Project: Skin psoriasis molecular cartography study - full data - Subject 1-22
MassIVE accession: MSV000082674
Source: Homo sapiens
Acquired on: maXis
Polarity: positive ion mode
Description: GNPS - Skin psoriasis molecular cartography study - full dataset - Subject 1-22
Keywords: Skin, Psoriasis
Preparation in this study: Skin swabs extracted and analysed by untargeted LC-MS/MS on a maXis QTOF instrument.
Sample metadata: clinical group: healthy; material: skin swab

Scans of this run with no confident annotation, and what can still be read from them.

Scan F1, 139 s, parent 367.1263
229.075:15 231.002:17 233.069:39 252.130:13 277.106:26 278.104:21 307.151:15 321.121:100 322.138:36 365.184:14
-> Ranked ion formulas (unconfirmed): C13H24N2O8P+, score 0.09. Precursor loses CH2O2 to 321.121.

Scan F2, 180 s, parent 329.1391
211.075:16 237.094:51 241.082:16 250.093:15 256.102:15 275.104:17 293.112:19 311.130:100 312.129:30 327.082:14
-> Likely formula C19H20O5 ([M+H]+, ion C19H21O5+). Much of the strong signal is not assigned to this ion.

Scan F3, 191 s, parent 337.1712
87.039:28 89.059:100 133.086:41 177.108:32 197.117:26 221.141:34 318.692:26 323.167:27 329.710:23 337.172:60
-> Low-mass fragments fit 89.059 C4H9O2+. Possible markers: 89.059 (polyethylene glycol unit).

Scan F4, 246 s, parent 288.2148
211.109:7 248.072:5 252.193:36 253.200:8 265.082:6 270.205:100[C15H28NO3+ (H2O lost)] 271.203:10 271.214:13 272.969:5 288.214:32[C15H30NO4+ precursor]
-> Ion formula probably C15H30NO4+. Confidence 0.60.

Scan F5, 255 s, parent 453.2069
89.059:83[C4H9O2+] 102.068:15 131.073:15 133.085:69[C6H13O3+] 134.086:13 177.113:66[C8H17O4+] 178.120:12 283.180:16 451.270:33 453.209:100[C21H34NaO9+ precursor]
-> Ion formula probably C21H34NaO9+. This ion alone may not settle the call. Confidence 0.55.

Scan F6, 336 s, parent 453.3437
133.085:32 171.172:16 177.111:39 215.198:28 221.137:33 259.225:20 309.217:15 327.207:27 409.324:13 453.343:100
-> Ion formula C23H49O8+; adduct and structure open. This scan alone may not settle the call.

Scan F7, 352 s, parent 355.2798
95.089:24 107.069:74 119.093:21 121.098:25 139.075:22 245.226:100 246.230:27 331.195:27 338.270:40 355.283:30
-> Low-mass fragments fit 107.069 C4H11O3+.

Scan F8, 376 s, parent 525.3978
89.060:16[C4H9O2+] 133.088:56 177.111:37[C8H17O4+] 199.203:12 221.135:11 243.232:19[C15H31O2+] 265.164:10[C12H25O6+] 287.260:18[C17H35O3+] 371.229:27[C16H35O9+] 525.402:100[C27H57O9+ precursor]
-> Likely formula C27H56O9 ([M+H]+, ion C27H57O9+). Confidence 0.84.
Chance of each structure for C27H56O9 [M+H]+: CCCCCCCCCCCOCCOCCOCCOCCOCCOCCOCCOCCO (0.27); other (0.73)

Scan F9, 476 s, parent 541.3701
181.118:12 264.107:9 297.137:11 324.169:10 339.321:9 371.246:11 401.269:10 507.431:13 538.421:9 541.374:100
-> Unassigned.
